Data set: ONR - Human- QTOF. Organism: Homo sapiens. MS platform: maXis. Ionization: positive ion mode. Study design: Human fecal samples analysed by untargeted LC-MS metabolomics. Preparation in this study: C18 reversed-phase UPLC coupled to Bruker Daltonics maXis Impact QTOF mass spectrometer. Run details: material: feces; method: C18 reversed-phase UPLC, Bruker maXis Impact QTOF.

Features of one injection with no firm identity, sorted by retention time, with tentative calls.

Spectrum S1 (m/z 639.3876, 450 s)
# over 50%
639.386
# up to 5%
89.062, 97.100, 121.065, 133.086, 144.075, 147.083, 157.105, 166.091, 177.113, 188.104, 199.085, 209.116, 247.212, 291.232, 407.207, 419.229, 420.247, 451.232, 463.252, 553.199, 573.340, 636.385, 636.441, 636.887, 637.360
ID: Tentative composition C36H56NaO8+.

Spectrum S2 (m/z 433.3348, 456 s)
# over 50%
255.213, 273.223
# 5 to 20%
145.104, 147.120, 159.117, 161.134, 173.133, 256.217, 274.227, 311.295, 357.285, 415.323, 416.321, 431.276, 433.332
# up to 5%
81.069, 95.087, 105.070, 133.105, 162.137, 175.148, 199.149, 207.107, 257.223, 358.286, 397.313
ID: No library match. No confident formula. Mass differences fit H2O to 415.323. Low-mass fragments fit 173.133 C13H17+, 159.117 C12H15+.

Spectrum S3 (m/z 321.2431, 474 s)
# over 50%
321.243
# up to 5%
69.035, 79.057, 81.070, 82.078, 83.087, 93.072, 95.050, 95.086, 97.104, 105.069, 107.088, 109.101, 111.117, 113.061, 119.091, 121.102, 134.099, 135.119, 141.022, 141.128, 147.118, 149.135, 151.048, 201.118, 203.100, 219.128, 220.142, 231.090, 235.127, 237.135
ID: The ion is C20H33O3+.
